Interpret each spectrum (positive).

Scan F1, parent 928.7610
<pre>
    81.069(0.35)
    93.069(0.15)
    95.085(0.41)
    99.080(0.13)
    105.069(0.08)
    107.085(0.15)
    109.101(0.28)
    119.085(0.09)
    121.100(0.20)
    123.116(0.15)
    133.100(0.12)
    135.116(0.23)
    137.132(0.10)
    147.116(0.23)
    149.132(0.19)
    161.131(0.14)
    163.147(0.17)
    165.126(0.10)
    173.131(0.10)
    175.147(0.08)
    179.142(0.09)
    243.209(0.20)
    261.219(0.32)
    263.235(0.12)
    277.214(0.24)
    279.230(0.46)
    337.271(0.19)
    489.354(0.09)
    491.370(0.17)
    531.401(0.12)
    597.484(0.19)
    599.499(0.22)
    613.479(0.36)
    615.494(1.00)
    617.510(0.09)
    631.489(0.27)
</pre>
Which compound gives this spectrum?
Likely formula C57H98O8 ([M+NH4]+, ion C57H102NO8+). (p = 0.87). Retention 12.5 min. Collision energy 27.
Peak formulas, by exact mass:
631.489: C39H67O6+
617.510: C39H69O5+
615.494: C39H67O5+
613.479: C39H65O5+
599.499: C39H67O4+
597.484: C39H65O4+
531.401: C33H55O5+
491.370: C30H51O5+
489.354: C30H49O5+
337.271: C21H37O3+
279.230: C18H31O2+
277.214: C18H29O2+
263.235: C18H31O+
261.219: C18H29O+
243.209: C18H27+
179.142: C12H19O+
175.147: C13H19+
173.131: C13H17+
165.126: C11H17O+
163.147: C12H19+
161.131: C12H17+
149.132: C11H17+
147.116: C11H15+
137.132: C10H17+
135.116: C10H15+
133.100: C10H13+
123.116: C9H15+
121.100: C9H13+
119.085: C9H11+
109.101: C8H13+
107.085: C8H11+
105.069: C8H9+
99.080: C6H11O+
95.085: C7H11+
93.069: C7H9+
81.069: C6H9+

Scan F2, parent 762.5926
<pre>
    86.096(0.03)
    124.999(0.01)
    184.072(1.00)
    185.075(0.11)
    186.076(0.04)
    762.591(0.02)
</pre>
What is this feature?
Likely the lipid PC 34:1 (C42H82NO8P, [M+H]+). What was isolated is the M+2 isotope of that ion. (p = 0.87). Retention 12.6 min. Collision energy 27.

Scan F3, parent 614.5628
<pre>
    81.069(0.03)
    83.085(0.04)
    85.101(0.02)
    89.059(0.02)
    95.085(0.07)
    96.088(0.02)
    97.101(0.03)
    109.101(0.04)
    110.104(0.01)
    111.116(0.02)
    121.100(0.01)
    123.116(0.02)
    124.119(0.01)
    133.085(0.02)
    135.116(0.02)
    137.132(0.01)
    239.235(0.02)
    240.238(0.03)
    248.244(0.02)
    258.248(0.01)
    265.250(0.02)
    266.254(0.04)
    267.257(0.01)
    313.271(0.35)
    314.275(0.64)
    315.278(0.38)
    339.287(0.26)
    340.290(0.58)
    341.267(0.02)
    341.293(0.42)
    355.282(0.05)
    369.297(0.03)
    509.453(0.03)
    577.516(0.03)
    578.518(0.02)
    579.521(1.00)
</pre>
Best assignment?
Tentative composition C37H74NO5+. What was isolated is the M+2 isotope of that ion. Retention 12.5 min. Collision energy 27.

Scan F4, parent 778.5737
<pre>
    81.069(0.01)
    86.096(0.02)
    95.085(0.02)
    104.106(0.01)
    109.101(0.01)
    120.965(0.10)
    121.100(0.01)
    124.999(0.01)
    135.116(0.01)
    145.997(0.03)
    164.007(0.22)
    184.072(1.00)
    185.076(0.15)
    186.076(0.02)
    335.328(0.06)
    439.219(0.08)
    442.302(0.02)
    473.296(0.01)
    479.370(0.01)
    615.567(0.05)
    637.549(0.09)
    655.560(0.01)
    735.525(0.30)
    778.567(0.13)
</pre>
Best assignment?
The ion is C43H82NNaO7P+. Class: Glycerophospholipids. This ion alone may not settle the call. (p = 0.91). Retention 12.5 min. Collision energy 27.
Peak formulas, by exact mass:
778.567: precursor
735.525: C41H77NaO7P+ (C2H5N lost)
637.549: C41H74NaO3+
439.219: C21H37NaO6P+
335.328: C23H43O+
164.007: C2H8NNaO4P+

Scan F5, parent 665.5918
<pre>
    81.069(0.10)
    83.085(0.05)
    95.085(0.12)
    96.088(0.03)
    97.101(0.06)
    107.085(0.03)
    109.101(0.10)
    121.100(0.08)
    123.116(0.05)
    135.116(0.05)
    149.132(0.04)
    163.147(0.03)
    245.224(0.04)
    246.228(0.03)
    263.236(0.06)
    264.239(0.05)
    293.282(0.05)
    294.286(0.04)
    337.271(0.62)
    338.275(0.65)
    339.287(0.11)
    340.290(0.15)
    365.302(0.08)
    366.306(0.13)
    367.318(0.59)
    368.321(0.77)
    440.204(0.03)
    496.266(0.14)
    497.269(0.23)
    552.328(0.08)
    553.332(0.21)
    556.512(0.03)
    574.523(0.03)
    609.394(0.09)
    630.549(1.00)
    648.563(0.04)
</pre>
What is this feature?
The ion is C41H78NO5+. What was isolated is the M+1 isotope of that ion. Retention 12.6 min. Collision energy 27.

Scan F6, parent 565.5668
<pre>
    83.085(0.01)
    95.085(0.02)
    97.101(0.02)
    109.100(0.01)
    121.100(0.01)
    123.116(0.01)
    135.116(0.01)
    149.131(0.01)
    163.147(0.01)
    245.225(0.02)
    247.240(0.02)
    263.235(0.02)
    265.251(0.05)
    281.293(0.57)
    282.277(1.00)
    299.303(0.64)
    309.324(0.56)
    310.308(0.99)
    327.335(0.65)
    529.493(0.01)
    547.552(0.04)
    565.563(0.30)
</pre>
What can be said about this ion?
Tentatively N-[2-(hexadecanoylamino)ethyl]octadecanamide, CCCCCCCCCCCCCCCCCC(=O)NCCNC(=O)CCCCCCCCCCCCCCC or a related isomer (C36H72N2O2, [M+H]+). Class: Fatty Acyls. (p = 0.52). Retention 12.5 min. Collision energy 27.
Candidates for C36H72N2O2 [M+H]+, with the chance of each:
N-[2-(hexadecanoylamino)ethyl]octadecanamide, CCCCCCCCCCCCCCCCCC(=O)NCCNC(=O)CCCCCCCCCCCCCCC 0.42
none of these 0.58
Peak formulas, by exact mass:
565.563: precursor
327.335: C20H43N2O+
310.308: C20H40NO+
309.324: C20H41N2+
299.303: C18H39N2O+
282.277: C18H36NO+
281.293: C18H37N2+
265.251: C18H33O+

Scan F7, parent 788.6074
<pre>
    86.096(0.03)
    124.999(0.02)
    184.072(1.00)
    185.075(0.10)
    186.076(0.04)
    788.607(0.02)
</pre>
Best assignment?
Tentative composition C44H85NO8P+. What was isolated is the M+2 isotope of that ion. (p = 0.79). Retention 12.6 min. Collision energy 27.

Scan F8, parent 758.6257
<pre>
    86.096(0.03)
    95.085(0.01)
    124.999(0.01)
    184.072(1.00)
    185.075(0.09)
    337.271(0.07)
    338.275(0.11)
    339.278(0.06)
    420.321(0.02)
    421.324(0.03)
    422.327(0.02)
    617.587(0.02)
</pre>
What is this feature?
[M+H]+ of SM 38:2;O2, C43H85N2O6P. What was isolated is the M+1 isotope of that ion. (p = 0.91) The spectrum may be mixed. Retention 12.5 min. Collision energy 27.

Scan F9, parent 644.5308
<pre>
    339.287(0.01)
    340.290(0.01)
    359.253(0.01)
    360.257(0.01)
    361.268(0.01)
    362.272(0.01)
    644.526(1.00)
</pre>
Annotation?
The ion is C39H72NaO5+. What was isolated is the M+1 isotope of that ion. Retention 12.6 min. Collision energy 27.

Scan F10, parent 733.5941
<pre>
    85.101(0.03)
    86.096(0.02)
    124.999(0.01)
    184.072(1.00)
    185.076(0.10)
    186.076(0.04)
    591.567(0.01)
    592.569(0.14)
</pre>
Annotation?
The ion is C41H83NO7P+. What was isolated is the M+1 isotope of that ion. (p = 0.95) The spectrum may be mixed. Retention 12.6 min. Collision energy 27.

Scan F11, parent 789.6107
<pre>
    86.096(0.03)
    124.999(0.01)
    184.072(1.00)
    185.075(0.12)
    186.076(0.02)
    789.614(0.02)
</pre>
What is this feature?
Tentative composition C43H86N2O8P+. The spectrum may be mixed. Retention 12.6 min. Collision energy 27.
Peak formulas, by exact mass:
789.614: precursor
184.072: C5H15NO4P+

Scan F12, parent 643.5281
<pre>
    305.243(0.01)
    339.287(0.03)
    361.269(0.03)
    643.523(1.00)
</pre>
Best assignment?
Likely formula C39H72O5 ([M+Na]+, ion C39H72NaO5+). (p = 0.99). Retention 12.5 min. Collision energy 27.
Peak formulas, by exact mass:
643.523: precursor
361.269: C21H38NaO3+
339.287: C21H39O3+
305.243: C18H34NaO2+

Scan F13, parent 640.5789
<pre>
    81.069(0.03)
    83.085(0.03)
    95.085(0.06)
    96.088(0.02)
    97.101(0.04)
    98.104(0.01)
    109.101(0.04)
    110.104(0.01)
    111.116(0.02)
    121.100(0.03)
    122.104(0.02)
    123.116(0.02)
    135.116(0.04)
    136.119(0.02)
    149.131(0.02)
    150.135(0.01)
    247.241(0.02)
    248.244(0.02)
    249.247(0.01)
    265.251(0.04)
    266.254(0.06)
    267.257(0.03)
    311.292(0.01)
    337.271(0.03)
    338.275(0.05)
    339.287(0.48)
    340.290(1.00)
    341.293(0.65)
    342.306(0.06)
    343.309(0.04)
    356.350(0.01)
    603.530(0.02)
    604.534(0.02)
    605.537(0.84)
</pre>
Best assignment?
The ion is C39H76NO5+. What was isolated is the M+2 isotope of that ion. Retention 12.5 min. Collision energy 27.

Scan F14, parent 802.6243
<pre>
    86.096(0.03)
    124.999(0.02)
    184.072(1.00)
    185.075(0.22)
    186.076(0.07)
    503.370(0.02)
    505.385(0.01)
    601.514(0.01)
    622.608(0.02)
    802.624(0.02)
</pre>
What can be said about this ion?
Tentative composition C45H87NO8P+. Retention 12.6 min. Collision energy 27.

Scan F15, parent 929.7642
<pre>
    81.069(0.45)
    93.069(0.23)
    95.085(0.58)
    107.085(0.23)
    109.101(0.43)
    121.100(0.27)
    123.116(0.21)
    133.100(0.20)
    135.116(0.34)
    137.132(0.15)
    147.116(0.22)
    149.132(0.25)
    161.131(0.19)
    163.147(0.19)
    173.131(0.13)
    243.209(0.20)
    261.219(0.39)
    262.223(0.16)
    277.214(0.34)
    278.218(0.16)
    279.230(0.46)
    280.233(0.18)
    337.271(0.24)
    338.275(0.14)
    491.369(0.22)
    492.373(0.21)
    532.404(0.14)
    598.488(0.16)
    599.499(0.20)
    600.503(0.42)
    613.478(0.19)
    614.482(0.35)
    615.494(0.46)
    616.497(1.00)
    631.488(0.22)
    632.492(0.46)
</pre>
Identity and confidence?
The ion is C57H102NO8+. Class: Glycerolipids. What was isolated is the M+1 isotope of that ion. (p = 0.94). Retention 12.6 min. Collision energy 27.

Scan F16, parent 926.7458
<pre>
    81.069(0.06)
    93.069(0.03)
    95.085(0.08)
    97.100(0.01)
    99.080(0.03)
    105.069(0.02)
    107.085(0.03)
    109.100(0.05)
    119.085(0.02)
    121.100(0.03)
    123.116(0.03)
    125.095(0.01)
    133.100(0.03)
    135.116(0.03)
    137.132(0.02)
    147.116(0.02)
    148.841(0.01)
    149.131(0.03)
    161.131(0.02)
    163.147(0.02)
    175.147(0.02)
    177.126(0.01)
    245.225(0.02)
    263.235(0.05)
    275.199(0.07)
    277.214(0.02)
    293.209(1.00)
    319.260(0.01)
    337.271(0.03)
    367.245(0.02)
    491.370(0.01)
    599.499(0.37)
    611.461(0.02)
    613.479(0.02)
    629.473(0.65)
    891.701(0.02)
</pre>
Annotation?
Tentative composition C57H100NO8+. Retention 12.6 min. Collision energy 27.
Peak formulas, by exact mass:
629.473: C39H65O6+
599.499: C39H67O4+
293.209: C18H29O3+
275.199: C18H27O2+
263.235: C18H31O+
109.100: C8H13+
95.085: C7H11+
81.069: C6H9+

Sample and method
Organism or sample type: Helicoverpa armigera
Acquired on: Thermo Fusion Tribrid Orbitrap
Study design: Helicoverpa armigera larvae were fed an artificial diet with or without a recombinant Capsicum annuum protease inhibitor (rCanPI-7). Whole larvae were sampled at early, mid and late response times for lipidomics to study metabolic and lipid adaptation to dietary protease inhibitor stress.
This injection: material: whole larvae; time: early response (0.5-6 h); method: positive mode; medium: artificial diet; treatment: artificial diet (control)
Project: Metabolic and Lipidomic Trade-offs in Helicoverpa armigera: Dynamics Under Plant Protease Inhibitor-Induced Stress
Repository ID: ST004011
